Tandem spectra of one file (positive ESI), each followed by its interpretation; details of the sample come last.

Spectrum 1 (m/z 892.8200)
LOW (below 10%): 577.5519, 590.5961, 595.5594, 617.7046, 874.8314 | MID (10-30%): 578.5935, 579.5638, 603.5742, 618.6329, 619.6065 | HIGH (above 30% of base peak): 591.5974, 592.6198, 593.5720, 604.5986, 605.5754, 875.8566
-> Ion formula probably C56H108NO6+. What was isolated is the M+2 isotope of that ion. Elutes at 28.3 min.

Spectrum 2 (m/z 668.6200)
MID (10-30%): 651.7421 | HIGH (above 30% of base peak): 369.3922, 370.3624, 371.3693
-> Ion formula probably C41H82NO5+. A better scan would help confirm this. Elutes at 28.4 min.

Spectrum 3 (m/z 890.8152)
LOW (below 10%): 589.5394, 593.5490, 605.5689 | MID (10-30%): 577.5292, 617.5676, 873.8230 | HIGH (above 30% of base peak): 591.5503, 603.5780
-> Ion formula C56H108NO6+; adduct and structure open. A better scan would help confirm this. Elutes at 28.4 min.

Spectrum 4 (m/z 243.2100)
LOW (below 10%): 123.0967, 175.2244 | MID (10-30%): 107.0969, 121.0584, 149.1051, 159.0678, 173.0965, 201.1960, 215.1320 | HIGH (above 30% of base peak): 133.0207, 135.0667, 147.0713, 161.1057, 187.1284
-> Ion formula C18H27+; adduct and structure open. A better scan would help confirm this. Much of the strong signal is not assigned to this ion. Elutes at 28.5 min.

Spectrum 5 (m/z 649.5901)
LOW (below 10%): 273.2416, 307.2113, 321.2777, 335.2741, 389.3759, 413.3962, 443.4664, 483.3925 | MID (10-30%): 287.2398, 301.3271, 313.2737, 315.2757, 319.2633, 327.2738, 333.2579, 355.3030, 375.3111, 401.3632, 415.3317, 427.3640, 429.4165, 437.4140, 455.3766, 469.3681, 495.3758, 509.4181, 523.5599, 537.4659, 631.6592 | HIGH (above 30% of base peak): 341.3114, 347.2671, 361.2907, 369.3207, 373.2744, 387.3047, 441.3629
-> Ion formula probably C45H77O2+. A better scan would help confirm this. Much of the strong signal is not assigned to this ion. Elutes at 28.5 min.

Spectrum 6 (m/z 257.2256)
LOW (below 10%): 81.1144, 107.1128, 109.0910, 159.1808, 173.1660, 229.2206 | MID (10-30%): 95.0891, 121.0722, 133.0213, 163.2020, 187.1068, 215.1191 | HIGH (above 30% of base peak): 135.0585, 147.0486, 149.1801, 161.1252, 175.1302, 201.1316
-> Ion formula C19H29+; adduct and structure open. A better scan would help confirm this. Much of the strong signal is not assigned to this ion. Elutes at 28.5 min.

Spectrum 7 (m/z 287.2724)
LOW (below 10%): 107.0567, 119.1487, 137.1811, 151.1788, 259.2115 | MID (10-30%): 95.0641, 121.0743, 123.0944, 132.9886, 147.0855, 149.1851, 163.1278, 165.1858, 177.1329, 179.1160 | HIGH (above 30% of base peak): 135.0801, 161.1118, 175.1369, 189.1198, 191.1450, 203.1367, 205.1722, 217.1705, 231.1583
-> Ion formula C21H35+; adduct and structure open. A better scan would help confirm this. Much of the strong signal is not assigned to this ion. Elutes at 28.5 min.

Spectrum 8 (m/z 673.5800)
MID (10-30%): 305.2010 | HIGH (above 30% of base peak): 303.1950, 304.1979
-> Ion formula C45H76NaO2+; adduct and structure open. What was isolated is the M+2 isotope of that ion. Elutes at 28.5 min.

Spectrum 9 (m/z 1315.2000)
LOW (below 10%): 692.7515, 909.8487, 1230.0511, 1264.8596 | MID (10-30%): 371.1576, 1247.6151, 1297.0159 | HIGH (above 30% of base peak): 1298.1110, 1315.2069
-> Ion formula C90H156NO4+; adduct and structure open. Another ion of the same compound would help confirm this. Much of the strong signal is not assigned to this ion. Elutes at 28.6 min.

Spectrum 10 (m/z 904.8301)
MID (10-30%): 577.4834 [C36H65O5+], 631.5312, 887.7446 | HIGH (above 30% of base peak): 603.6173, 605.5020 [C37H67NO5+•]
-> Ion formula probably C57H110NO6+. Elutes at 28.6 min.

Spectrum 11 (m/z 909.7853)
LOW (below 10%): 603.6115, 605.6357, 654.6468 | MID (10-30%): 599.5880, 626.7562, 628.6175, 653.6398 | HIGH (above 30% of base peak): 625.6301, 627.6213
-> Ion formula C57H106NaO6+; adduct and structure open. A better scan would help confirm this. Elutes at 28.6 min.

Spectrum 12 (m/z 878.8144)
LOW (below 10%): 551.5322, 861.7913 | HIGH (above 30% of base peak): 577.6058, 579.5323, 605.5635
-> Ion formula C55H108NO6+; adduct and structure open. Elutes at 28.6 min.

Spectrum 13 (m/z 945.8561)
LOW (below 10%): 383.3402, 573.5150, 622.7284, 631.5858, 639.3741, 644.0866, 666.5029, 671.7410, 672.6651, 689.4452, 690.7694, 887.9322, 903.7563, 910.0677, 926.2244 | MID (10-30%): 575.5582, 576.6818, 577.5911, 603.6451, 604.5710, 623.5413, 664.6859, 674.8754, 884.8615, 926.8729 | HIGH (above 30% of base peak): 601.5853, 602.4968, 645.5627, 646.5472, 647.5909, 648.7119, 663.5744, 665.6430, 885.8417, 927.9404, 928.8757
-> Ion formula probably C59H113N2O6+. Another ion of the same compound would help confirm this. Elutes at 28.6 min.

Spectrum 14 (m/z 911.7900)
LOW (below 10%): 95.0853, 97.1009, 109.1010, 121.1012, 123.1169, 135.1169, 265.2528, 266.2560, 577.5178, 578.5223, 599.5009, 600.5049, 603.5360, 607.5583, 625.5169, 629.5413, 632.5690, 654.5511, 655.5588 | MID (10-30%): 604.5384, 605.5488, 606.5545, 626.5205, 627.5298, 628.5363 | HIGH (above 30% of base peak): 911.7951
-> Ion formula probably C57H106NaO6+. What was isolated is the M+2 isotope of that ion. Elutes at 28.7 min.

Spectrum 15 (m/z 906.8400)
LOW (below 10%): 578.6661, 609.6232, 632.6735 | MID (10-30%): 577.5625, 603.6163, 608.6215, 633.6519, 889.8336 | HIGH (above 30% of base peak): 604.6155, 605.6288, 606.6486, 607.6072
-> Ion formula probably C57H110NO6+. What was isolated is the M+2 isotope of that ion. Elutes at 28.8 min.

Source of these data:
Organism or sample type: Homo sapiens
Instrument: LTQ Velos ETD
This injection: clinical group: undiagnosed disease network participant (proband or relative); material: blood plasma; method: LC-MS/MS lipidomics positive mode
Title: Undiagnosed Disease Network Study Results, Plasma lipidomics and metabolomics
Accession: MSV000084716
